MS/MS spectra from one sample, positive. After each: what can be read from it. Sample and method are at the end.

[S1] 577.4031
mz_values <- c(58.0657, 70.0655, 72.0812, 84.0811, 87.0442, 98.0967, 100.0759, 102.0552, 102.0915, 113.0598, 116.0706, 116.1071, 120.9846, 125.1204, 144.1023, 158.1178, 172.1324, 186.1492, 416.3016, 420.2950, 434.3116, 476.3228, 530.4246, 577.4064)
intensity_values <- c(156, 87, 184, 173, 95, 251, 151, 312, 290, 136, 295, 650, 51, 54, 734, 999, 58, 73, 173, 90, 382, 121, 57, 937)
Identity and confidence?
Fragments with one fitting formula: 158.1178 C8H16NO2+, 144.1023 C7H14NO2+, 116.1071 C6H14NO+, 116.0706 C5H10NO2+, 113.0598 C6H9O2+, 102.0915 C5H12NO+, 102.0552 C4H8NO2+, 100.0759 C5H10NO+, 98.0967 C6H12N+, 87.0442 C4H7O2+, 84.0811 C5H10N+, 72.0812 C4H10N+, 70.0655 C4H8N+. No formula scored well. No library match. Retention time: 3.3 min.

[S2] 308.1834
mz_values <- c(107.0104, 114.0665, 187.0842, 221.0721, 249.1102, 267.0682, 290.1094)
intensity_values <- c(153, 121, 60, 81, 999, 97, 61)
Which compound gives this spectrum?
Likely the lipid CAR 8:1 (C15H27NO4, [M+Na]+). (p = 0.72). Retention time: 3.4 min.
Fragment ions: 249.1102: C12H18NaO4+; 107.0104: C4H4NaO2+

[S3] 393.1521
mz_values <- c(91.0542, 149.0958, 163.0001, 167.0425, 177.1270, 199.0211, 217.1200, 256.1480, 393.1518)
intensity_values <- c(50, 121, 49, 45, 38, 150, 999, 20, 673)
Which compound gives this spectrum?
Ion C18H26NaO8+, likely [M+Na]+ of C18H26O8; structure open. (p = 0.78). Retention time: 4.0 min.
Fragment ions: 393.1518: C18H26NaO8+ (precursor); 217.1200: C12H18NaO2+; 199.0211: C6H8NaO6+; 163.0001: C6H4NaO4+; 149.0958: C10H13O+; 91.0542: C7H7+

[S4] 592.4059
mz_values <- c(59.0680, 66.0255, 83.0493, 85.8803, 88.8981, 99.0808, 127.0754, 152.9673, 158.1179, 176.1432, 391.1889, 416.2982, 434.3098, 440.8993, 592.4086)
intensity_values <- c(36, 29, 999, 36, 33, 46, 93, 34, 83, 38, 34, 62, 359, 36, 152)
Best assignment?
Fragments with one fitting formula: 158.1179 C8H16NO2+, 127.0754 C7H11O2+, 83.0493 C5H7O+. No formula scored well. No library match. Retention time: 4.0 min.

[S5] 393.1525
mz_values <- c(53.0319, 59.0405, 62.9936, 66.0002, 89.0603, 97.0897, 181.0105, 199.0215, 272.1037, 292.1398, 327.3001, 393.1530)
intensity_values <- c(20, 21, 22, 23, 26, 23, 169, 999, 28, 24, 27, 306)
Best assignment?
Tentative composition C18H26NaO8+. (p = 0.85). Retention time: 3.4 min.
Fragment ions: 393.1530: C18H26NaO8+ (precursor); 199.0215: C6H8NaO6+; 181.0105: C6H6NaO5+
Candidates for C18H26O8 [M+Na]+, with the chance of each: CC(C)c1cc(OC2OC(C(=O)O)C(O)C(O)C2O)cc(C(C)C)c1O, p=0.25; none of these, p=0.75

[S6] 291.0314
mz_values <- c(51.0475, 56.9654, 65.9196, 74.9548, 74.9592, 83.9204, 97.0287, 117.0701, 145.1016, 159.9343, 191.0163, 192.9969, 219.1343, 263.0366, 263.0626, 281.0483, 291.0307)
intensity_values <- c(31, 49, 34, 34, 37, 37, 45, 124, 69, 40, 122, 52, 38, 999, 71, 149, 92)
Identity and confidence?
Precursor loses CO to 263.0366. Fragments with one fitting formula: 117.0701 C9H9+. No formula scored well. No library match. Retention time: 4.0 min.

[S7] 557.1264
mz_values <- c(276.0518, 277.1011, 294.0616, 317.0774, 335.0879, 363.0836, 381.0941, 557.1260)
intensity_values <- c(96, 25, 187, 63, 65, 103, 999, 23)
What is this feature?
Ion C25H26NaO13+, likely [M+Na]+ of C25H26O13; structure open. (p = 0.73). Retention time: 4.2 min.
Fragment ions: 557.1260: C25H26NaO13+ (precursor); 381.0941: C19H18NaO7+; 363.0836: C19H16NaO6+

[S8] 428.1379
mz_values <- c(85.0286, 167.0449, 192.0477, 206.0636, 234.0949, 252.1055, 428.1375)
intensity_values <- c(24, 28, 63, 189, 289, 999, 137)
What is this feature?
Tentative composition C19H26NO8S+. (p = 0.70). Retention time: 3.6 min.
Fragment ions: 428.1375: C19H26NO8S+ (precursor); 252.1055: C13H18NO2S+; 234.0949: C13H16NOS+; 206.0636: C11H12NOS+; 192.0477: C10H10NOS+

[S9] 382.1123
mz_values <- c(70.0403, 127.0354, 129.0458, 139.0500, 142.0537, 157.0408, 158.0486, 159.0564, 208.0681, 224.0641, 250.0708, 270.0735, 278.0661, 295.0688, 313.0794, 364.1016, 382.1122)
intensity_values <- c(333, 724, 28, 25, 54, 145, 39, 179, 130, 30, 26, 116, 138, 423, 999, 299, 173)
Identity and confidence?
Tentative composition C16H15F3N5O3+. Likely class: Benzene and substituted derivatives. (p = 0.67). Retention time: 4.1 min.
Fragment ions: 382.1122: C16H15F3N5O3+ (precursor); 364.1016: C16H13F3N5O2+; 313.0794: C14H12F3N2O3+; 295.0688: C14H10F3N2O2+; 278.0661: C14H9F3N2O+•; 270.0735: C13H11F3NO2+; 208.0681: C10H8F2N3+; 159.0564: C6H8FN2O2+; 157.0408: C6H6FN2O2+; 127.0354: C7H5F2+

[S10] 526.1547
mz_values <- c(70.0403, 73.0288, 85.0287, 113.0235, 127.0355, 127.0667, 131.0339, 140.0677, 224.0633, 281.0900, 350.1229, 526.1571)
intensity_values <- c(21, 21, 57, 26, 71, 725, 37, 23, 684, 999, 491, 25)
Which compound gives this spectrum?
Ion C22H23F3N5O7+, likely [M+H]+ of C22H22F3N5O7; structure open. (p = 0.87). Retention time: 3.5 min.
Fragment ions: 526.1571: C22H23F3N5O7+ (precursor); 350.1229: C16H15F3N5O+; 127.0667: C6H8FN2+; 85.0287: C4H5O2+
Candidates for C22H22F3N5O7 [M+H]+, with the chance of each: CC(c1ncncc1F)C(Cn1cncn1)(OC1OC(C(=O)O)C(O)C(O)C1O)c1ccc(F)cc1F (in silico), p=0.18; none of these, p=0.82

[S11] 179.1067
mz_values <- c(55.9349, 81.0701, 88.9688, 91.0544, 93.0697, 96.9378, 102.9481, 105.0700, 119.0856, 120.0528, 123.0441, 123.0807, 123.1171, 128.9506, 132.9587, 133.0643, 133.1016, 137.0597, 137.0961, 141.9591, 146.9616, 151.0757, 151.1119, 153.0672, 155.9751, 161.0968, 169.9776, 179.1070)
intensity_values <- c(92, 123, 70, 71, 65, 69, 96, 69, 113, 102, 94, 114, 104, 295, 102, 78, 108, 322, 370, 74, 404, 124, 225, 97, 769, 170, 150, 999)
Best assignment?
Ion formula C11H15O2+; adduct and structure open. Retention time: 3.4 min.

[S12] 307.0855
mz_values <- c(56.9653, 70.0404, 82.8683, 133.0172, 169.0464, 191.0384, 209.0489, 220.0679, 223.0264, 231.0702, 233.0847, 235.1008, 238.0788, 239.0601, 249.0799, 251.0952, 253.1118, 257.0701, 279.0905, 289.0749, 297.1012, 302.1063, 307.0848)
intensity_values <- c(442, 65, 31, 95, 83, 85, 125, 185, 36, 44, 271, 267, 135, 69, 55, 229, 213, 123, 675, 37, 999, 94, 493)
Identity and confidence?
Reads as calcium adduct ion (CaC14H19O5+). (p = 0.90). Retention time: 3.8 min.

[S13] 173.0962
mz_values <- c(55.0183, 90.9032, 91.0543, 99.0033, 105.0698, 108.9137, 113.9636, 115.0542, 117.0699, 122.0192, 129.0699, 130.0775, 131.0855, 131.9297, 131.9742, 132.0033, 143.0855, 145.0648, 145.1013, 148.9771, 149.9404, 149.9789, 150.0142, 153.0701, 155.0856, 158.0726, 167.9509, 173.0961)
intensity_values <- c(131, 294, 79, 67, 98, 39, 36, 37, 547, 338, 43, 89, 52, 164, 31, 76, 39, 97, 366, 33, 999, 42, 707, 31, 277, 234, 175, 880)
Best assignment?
Ion formula C12H13O+; adduct and structure open. Another ion of the same compound would help confirm this. Some main peaks are unassigned, so the spectrum may be mixed. Retention time: 3.9 min.

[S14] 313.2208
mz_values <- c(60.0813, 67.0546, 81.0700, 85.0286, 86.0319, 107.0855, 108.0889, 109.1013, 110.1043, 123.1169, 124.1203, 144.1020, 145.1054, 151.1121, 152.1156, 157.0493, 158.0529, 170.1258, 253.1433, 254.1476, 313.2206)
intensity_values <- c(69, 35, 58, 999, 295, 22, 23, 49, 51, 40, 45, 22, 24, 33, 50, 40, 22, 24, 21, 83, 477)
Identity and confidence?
Fragments with one fitting formula: 85.0286 C4H5O2+, 81.0700 C6H9+, 60.0813 C3H10N+. No formula scored well. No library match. Retention time: 3.8 min.

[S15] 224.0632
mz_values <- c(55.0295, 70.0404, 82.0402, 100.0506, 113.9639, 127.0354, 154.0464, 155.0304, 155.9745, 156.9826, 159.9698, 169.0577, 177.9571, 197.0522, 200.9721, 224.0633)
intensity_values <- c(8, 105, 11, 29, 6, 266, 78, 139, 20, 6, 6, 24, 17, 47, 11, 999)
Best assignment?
Tentatively 1-(2,4-difluorophenyl)-2-(1,2,4-triazol-1-yl)ethanone, O=C(Cn1cncn1)c1ccc(F)cc1F or a related isomer (C10H7F2N3O, [M+H]+). Likely class: Organooxygen compounds. (p = 0.52). Retention time: 3.7 min.
Fragment ions: 224.0633: C10H8F2N3O+ (precursor); 197.0522: C9H7F2N2O+; 169.0577: C8H7F2N2+; 155.0304: C8H5F2O+; 154.0464: C8H6F2N+; 127.0354: C7H5F2+; 100.0506: C3H6N3O+
Candidates for C10H7F2N3O [M+H]+, with the chance of each: 1-(2,4-difluorophenyl)-2-(1,2,4-triazol-1-yl)ethanone, O=C(Cn1cncn1)c1ccc(F)cc1F, p=0.35; 1-(2,5-difluorophenyl)-2-(1,2,4-triazol-1-yl)ethanone, O=C(Cn1cncn1)c1cc(F)ccc1F, p=0.03; 1-(2,6-difluorophenyl)-2-(1,2,4-triazol-1-yl)ethanone, O=C(Cn1cncn1)c1c(F)cccc1F, p=0.03; none of these, p=0.59

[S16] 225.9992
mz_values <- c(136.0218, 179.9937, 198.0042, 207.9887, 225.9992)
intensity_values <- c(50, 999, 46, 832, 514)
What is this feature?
Likely 2-(1,3-benzothiazol-2-ylsulfanyl)acetic acid, O=C(O)CSc1nc2ccccc2s1 (C9H7NO2S2, [M+H]+). Likely class: Benzothiazoles. (p = 0.79). Retention time: 4.1 min.
Fragment ions: 225.9992: C9H8NO2S2+ (precursor); 207.9887: C9H6NOS2+; 198.0042: C8H8NOS2+; 179.9937: C8H6NS2+; 136.0218: C7H6NS+
Candidates for C9H7NO2S2 [M+H]+, with the chance of each: 2-(1,3-benzothiazol-2-ylsulfanyl)acetic acid, O=C(O)CSc1nc2ccccc2s1, p=0.79; none of these, p=0.21

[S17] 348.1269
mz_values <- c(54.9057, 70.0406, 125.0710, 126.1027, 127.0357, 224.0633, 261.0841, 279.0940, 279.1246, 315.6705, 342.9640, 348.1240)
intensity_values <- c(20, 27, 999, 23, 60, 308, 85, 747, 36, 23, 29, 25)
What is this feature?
Fragments with one fitting formula: 125.0710 C6H9N2O+. Tentative formulas, best first: C16H16F2N5O2+ 0.46; C18H20ClFN3O+ 0.38. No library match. Retention time: 4.2 min.

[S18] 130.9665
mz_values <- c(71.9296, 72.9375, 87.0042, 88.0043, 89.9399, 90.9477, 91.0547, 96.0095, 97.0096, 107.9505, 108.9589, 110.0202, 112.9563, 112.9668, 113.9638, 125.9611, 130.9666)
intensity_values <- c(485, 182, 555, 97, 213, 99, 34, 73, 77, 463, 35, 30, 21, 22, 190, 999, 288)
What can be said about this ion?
Reads as iron adduct ion (FeC2H5NO2+). (p = 0.97). Retention time: 3.3 min.

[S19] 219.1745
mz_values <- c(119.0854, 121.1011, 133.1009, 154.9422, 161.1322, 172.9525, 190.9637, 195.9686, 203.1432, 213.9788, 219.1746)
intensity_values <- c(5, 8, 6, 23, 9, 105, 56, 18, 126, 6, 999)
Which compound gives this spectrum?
Tentative composition C15H23O+. The call may need more than this one scan. Retention time: 4.2 min.

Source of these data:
Species: Homo sapiens
Instrument: Q Exactive
Preparation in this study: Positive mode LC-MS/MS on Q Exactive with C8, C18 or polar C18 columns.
Method: positive mode, polar C18 column, Q Exactive
Data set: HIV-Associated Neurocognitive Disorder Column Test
Keywords: HIV, plasma, CSF, C18, C18 polar
MassIVE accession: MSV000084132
